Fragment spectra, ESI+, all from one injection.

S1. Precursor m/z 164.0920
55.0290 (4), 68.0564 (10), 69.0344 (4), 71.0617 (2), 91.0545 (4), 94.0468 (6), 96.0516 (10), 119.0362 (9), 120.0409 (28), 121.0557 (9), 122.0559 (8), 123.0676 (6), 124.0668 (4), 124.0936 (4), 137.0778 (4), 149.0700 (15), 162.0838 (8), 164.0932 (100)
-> Composition C7H10N5+; not identified further. Retention time: 0.9 min.

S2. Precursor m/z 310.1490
164.0940 (84), 197.1252 (9), 199.1411 (7), 206.1032 (4) <C9H12N5O+>, 241.1194 (7) <C11H17N2O4+ (loss of C2H3N3)>, 285.1327 (9), 296.1970 (4), 310.1500 (100) <precursor>
-> Ion formula probably C13H20N5O4+. This scan alone may not settle the call. Estimated probability 0.79. Retention time: 0.9 min.

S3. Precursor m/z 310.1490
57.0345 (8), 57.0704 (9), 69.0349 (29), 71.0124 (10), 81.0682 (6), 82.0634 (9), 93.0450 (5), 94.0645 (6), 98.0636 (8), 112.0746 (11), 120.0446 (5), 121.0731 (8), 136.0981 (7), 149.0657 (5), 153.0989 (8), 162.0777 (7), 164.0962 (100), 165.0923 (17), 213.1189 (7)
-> Ion formula probably C13H20N5O4+. Much of the strong signal is not assigned to this ion. Retention time: 0.9 min.

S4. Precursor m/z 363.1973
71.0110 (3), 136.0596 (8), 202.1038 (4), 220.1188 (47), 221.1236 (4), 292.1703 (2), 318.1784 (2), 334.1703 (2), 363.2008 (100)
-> Small ions: 71.0110 C3H3O2+. No formula scored well. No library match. Retention time: 1.0 min.

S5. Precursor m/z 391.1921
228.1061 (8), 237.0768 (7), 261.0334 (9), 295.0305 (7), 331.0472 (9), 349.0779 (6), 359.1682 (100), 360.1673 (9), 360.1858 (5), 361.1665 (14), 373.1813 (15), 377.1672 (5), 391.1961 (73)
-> Losses from the precursor: H2O to 373.1813, CH4O to 359.1682. Ranked ion formulas (unconfirmed): C23H24FN4O+ 0.91. The first would be C23H23FN4O as [M+H]+. If C23H24FN4O+: peaks explained: 373.1813 C23H22FN4+, 359.1682 C22H20FN4+, 237.0768 C13H9N4O+. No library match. Retention time: 1.0 min.

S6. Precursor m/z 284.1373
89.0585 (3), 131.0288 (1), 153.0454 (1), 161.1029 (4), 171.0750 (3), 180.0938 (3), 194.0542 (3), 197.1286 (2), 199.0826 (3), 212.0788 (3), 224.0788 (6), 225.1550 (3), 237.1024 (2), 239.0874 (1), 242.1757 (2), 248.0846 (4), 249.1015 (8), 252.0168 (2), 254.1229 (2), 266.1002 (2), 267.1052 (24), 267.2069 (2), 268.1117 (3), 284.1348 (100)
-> Losses from the precursor: H2O + NH3 to 249.1015. Small ions: 89.0585 C4H9O2+. No formula scored well. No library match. Retention time: 1.0 min.

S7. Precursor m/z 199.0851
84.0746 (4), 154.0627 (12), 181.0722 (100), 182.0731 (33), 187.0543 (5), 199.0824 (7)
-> Composition C12H11N2O+; not identified further. This scan alone may not settle the call. Retention time: 1.0 min.

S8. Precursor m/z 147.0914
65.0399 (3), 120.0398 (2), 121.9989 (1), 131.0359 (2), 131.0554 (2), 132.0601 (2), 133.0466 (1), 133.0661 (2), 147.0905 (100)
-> Tentatively Dimethylbenzimidazole, Cc1cc2nc[nH]c2cc1C (C9H10N2, [M+H]+). Retention time: 1.1 min.

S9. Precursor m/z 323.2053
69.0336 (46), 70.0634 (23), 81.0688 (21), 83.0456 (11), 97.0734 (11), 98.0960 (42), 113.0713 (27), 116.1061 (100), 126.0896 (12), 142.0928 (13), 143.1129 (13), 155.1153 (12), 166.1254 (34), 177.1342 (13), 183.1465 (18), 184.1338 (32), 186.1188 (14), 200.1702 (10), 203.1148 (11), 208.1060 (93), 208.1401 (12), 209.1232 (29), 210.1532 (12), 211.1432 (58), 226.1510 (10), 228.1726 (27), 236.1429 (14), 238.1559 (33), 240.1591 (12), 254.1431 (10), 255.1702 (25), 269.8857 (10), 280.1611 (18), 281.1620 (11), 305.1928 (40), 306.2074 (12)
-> Losses from the precursor: H2O to 305.1928. Small ions: 113.0713 C5H9N2O+, 98.0960 C6H12N+, 70.0634 C4H8N+. Ranked ion formulas (unconfirmed): C16H27N4O3+ 0.20. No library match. Retention time: 1.1 min.

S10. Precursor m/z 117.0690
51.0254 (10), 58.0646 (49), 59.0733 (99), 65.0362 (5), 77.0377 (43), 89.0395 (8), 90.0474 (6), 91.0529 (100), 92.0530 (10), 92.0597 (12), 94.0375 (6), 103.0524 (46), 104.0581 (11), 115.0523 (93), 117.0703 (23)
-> Composition C9H9+; not identified further. Much of the strong signal is not assigned to this ion. Retention time: 1.2 min.

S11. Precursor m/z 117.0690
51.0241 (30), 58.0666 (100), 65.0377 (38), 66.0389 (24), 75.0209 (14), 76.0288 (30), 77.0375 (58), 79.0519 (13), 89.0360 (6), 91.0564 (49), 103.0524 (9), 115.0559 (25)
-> Ion formula probably C9H9+. This scan alone may not settle the call. Much of the strong signal is not assigned to this ion. Retention time: 1.2 min.

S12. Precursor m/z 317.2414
55.0143 (5), 55.0540 (7) <C4H7+>, 56.0488 (27) <C3H6N+>, 57.0686 (88) <C4H9+>, 60.0428 (57) <C2H6NO+>, 67.0548 (8) <C5H7+>, 69.0663 (18), 72.0413 (6), 79.0542 (44) <C6H7+>, 82.0653 (18) <C5H8N+>, 84.0766 (21), 85.0623 (21), 96.0787 (56), 97.0688 (13), 102.0922 (7) <C5H12NO+>, 105.0698 (12) <C8H9+>, 113.1108 (5), 114.0920 (100) <C6H12NO+>, 132.1031 (9), 137.0725 (9), 142.1203 (8), 148.0554 (8), 149.1275 (10) <C6H17N2O2+>, 152.9840 (8), 182.0805 (8), 187.0788 (8), 190.1226 (6), 206.1221 (5), 211.0791 (5), 219.1073 (6), 222.0873 (7), 265.0772 (8), 274.1014 (5), 274.1342 (10)
-> Likely formula C16H32N2O4 ([M+H]+, ion C16H33N2O4+). This scan alone may not settle the call. Estimated probability 0.92. Retention time: 1.2 min.

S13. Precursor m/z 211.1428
57.0685 (4) <C4H9+>, 70.0648 (23) <C4H8N+>, 71.0695 (2), 86.0954 (2) <C5H12N+>, 87.0978 (5), 95.0527 (2), 98.0599 (4) <C5H8NO+>, 112.0766 (6) <C6H10NO+ (loss of C5H9NO)>, 114.0922 (3) <C6H12NO+ (loss of C5H7NO)>, 115.0904 (2), 127.0854 (3) <C6H11N2O+ (loss of C5H8O)>, 128.0215 (3), 130.0800 (1), 168.1553 (2), 183.0902 (1), 196.1295 (4), 198.0956 (2), 211.1422 (100) <precursor>
-> Likely formula C11H18N2O2 ([M+H]+, ion C11H19N2O2+). Estimated probability 0.87. Retention time: 1.2 min.
Candidates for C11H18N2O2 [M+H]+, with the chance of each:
- Cyclo(proline-leucine), CC(C)CC1NC(=O)C2CCCN2C1=O (0.33)
- other (0.67)

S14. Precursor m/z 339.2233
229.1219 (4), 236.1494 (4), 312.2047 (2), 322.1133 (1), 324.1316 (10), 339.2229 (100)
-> Composition C16H32N2NaO4+; not identified further. This ion alone may not settle the call. Retention time: 1.2 min.

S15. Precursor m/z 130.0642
58.0638 (6), 59.0744 (2), 73.0314 (2), 77.0379 (32) <C6H5+ (loss of C3H3N)>, 78.0429 (2), 103.0523 (38) <C8H7+ (loss of HCN)>, 104.0569 (3), 105.0665 (2), 107.0542 (3), 115.0572 (3), 118.0766 (3), 128.0533 (5), 130.0649 (100) <precursor>
-> Composition C9H8N+; not identified further. This scan alone may not settle the call. Estimated probability 0.98. Retention time: 1.3 min.

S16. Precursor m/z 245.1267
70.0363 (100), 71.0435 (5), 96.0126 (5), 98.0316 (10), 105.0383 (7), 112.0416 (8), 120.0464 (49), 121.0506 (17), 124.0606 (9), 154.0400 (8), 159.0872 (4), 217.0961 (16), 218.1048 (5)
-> Ion formula probably C14H17N2O2+. This scan alone may not settle the call. Retention time: 1.3 min.

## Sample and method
Organism or sample type: Antarctic bacteria
MS platform: Agilent QTOF
Study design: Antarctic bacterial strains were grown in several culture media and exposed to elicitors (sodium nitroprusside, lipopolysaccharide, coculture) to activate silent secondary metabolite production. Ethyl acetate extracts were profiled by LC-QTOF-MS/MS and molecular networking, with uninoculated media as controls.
Run details: medium: R2YE; treatment: sodium nitroprusside (SNP)
Dataset: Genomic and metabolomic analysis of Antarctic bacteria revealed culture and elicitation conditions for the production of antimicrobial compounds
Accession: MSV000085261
